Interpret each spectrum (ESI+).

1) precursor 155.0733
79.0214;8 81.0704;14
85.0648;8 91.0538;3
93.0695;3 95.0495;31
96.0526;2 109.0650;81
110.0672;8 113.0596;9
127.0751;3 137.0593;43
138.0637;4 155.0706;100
C8H11O3+; most likely C8H10O3 as [M+H]+. No structure assigned. Estimated probability 0.78. It comes off at 3.2 min.

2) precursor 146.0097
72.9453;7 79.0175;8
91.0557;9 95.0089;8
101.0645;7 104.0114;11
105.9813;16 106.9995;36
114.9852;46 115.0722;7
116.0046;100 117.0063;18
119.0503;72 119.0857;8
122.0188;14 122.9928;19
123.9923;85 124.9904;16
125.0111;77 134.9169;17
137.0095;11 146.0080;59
No formula scored well. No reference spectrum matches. It comes off at 3.4 min.

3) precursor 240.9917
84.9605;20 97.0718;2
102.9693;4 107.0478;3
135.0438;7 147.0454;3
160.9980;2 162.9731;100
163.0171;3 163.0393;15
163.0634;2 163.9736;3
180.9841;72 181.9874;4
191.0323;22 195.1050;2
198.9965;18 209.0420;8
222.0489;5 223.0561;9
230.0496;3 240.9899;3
Reads as inorganic or metal-containing ion. Estimated probability 0.80. It comes off at 3.5 min.

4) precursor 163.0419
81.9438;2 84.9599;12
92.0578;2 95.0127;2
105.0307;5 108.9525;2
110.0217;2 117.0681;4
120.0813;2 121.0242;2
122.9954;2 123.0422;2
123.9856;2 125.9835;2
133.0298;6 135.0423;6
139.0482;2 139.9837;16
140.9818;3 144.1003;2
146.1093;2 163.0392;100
Neutral losses: CH2O to 133.0298. No formula scored well. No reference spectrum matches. It comes off at 3.5 min.

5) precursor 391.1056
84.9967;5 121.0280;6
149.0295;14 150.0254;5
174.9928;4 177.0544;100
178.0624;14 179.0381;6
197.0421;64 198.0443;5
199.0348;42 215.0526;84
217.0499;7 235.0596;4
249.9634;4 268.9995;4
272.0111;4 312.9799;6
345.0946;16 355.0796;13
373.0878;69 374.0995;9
Tentatively 3-O-Feruloylquinic acid, COc1cc(C=CC(=O)OC2CC(O)(C(=O)O)CC(O)C2O)ccc1O or a related isomer (C17H20O9, [M+Na]+). Estimated probability 0.58. It comes off at 3.7 min.

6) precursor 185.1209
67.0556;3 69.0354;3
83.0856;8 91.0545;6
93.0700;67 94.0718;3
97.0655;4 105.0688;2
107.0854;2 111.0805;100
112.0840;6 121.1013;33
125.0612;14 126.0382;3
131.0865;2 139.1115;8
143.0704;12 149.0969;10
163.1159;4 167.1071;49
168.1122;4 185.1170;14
C10H17O3+; most likely C10H16O3 as [M+H]+. No structure assigned. Estimated probability 0.84. It comes off at 3.9 min.

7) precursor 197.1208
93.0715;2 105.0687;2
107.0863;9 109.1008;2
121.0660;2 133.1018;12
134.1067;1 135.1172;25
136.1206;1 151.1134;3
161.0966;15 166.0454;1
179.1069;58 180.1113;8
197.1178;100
C11H17O3+; most likely C11H16O3 as [M+H]+. No structure assigned. Estimated probability 0.85. It comes off at 4.0 min.
Candidates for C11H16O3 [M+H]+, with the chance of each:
  Loliolide, CC1(C)CC(O)CC2(C)OC(=O)C=C12, p=0.29
  none of these, p=0.71

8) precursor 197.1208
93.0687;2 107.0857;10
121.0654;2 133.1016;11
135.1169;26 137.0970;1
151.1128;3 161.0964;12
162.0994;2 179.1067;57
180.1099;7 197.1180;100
C11H17O3+; most likely C11H16O3 as [M+H]+. No structure assigned. Estimated probability 0.84. It comes off at 4.0 min.
Candidates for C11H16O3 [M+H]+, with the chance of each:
  Loliolide, CC1(C)CC(O)CC2(C)OC(=O)C=C12, p=0.29
  none of these, p=0.71

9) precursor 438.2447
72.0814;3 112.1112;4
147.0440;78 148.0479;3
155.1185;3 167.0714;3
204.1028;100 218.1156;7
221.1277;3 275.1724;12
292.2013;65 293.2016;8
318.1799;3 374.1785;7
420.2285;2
Tentatively Dicoumaroyl Spermidine, O=C(C=Cc1ccc(O)cc1)NCCCCNCCCNC(=O)C=Cc1ccc(O)cc1 (C25H31N3O4, [M+H]+). Estimated probability 0.51. It comes off at 4.1 min.
Candidates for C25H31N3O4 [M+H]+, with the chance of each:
  Dicoumaroyl Spermidine, O=C(C=Cc1ccc(O)cc1)NCCCCNCCCNC(=O)C=Cc1ccc(O)cc1, p=0.51
  O=C1CC(c2ccc(O)cc2)NCCCN(C(=O)C=Cc2ccc(O)cc2)CCCCN1, p=0.09
  O=C1CC(c2ccc(O)cc2)NCCCCN(C(=O)C=Cc2ccc(O)cc2)CCCN1 (in silico), p=0.03
  none of these, p=0.37

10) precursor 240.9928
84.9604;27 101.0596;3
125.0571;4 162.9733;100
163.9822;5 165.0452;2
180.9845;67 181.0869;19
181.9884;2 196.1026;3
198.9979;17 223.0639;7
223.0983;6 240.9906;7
Reads as inorganic or metal-containing ion. Estimated probability 0.80. It comes off at 4.1 min.

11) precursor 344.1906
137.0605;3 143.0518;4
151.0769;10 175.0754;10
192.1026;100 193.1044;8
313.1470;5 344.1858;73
Best ion formula, uncertain: C20H26NO4+. Estimated probability 0.80. It comes off at 4.1 min.

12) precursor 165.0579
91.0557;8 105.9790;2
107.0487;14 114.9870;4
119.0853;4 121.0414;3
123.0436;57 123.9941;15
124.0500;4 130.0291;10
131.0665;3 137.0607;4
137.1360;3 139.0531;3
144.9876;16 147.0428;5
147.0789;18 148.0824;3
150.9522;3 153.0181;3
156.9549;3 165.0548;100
Neutral losses: C2H2O3 to 91.0557. By mass alone: 91.0557 C7H7+. No formula scored well. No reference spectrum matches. It comes off at 4.3 min.

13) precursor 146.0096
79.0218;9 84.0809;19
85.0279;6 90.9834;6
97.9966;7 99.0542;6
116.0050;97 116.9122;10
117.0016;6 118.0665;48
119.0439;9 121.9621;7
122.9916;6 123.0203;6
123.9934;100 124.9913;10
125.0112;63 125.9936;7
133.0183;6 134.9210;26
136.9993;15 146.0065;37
No formula scored well. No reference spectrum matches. It comes off at 4.3 min.

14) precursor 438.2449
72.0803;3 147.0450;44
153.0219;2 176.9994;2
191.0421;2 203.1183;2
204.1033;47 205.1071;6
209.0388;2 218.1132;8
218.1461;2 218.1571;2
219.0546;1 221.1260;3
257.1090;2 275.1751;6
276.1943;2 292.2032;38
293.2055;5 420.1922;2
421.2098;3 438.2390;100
Likely Dicoumaroyl Spermidine, O=C(C=Cc1ccc(O)cc1)NCCCCNCCCNC(=O)C=Cc1ccc(O)cc1 (C25H31N3O4, [M+H]+). Estimated probability 0.75. It comes off at 4.3 min.
Candidates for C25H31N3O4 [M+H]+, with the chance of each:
  Dicoumaroyl Spermidine, O=C(C=Cc1ccc(O)cc1)NCCCCNCCCNC(=O)C=Cc1ccc(O)cc1, p=0.75
  O=C1CC(c2ccc(O)cc2)NCCCN(C(=O)C=Cc2ccc(O)cc2)CCCCN1, p=0.07
  none of these, p=0.18

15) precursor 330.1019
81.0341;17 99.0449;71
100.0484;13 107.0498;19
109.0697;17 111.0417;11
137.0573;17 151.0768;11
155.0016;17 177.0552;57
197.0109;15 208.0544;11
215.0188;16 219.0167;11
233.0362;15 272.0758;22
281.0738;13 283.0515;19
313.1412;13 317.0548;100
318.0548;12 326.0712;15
By mass alone: 99.0449 C5H7O2+. No formula scored well. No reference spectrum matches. It comes off at 4.5 min.

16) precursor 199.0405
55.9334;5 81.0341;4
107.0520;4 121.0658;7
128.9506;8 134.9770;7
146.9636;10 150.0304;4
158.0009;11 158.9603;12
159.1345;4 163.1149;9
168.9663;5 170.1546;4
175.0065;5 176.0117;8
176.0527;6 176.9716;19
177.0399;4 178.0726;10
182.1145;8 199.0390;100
By mass alone: 121.0658 C8H9O+. No formula scored well. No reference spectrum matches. It comes off at 4.7 min.

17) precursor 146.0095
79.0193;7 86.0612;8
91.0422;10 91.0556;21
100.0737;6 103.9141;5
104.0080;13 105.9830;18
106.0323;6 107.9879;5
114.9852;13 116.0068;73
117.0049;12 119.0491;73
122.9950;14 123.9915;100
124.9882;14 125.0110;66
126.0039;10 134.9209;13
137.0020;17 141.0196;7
By mass alone: 79.0193 C5H3O+. No formula scored well. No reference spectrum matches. It comes off at 4.7 min.

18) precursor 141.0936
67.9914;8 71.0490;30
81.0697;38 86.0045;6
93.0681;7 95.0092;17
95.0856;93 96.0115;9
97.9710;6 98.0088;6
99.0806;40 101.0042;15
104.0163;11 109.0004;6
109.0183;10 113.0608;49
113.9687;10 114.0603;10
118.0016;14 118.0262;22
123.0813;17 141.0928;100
Neutral losses: H2O to 123.0813, C2H4 to 113.0608. By mass alone: 113.0608 C6H9O2+. No formula scored well. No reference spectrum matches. It comes off at 4.9 min.

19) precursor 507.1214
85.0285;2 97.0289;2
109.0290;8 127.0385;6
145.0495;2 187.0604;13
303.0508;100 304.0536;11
Likely Quercetin-3-O-glucosyl-6''-acetate, CC(=O)OCC1OC(Oc2c(-c3ccc(O)c(O)c3)oc3cc(O)cc(O)c3c2=O)C(O)C(O)C1O or a close isomer (C23H22O13, [M+H]+). Estimated probability 0.88. It comes off at 4.9 min.
Candidates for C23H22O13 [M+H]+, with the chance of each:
  Quercetin-3-O-glucosyl-6''-acetate, CC(=O)OCC1OC(Oc2c(-c3ccc(O)c(O)c3)oc3cc(O)cc(O)c3c2=O)C(O)C(O)C1O, p=0.19
  none of these, p=0.81

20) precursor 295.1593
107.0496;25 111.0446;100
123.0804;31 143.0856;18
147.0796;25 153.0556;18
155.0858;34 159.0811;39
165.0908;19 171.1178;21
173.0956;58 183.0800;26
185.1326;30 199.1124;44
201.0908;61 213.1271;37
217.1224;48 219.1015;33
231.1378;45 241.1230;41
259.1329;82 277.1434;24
Probably not a sample metabolite as such: calcium adduct ion, CaC15H27O3+. Estimated probability 0.51. It comes off at 5.0 min.

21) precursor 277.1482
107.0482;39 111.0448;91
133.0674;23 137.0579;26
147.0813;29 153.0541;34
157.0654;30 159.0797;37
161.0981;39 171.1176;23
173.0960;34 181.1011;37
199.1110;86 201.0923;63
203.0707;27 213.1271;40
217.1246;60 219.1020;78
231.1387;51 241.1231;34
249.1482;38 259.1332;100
Probably not a sample metabolite as such: calcium adduct ion, CaC15H25O2+. Estimated probability 0.53. It comes off at 5.0 min.

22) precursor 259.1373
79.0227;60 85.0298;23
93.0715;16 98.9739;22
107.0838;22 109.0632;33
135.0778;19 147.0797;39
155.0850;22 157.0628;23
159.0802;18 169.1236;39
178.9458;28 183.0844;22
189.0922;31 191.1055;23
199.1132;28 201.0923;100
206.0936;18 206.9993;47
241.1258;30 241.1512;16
Neutral losses: H2O to 241.1258. By mass alone: 169.1236 C10H17O2+, 85.0298 C4H5O2+. No formula scored well. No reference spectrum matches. It comes off at 5.0 min.

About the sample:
Mass spectrometer: Maxis II HD Bruker q-TOF
Study design: A spectral library dataset of NIH natural products plate 15 acquired with different MS/MS precursor filtering (isolation) windows from 0.5 to 10 Da. The design tests how window width affects acquisition; blanks are included.
Material: NIH natural products library plate 15
Method: filtering window 2 Da
Project: Filtering window from 0.5 to 10 Da - NIH natural products plate 15
MassIVE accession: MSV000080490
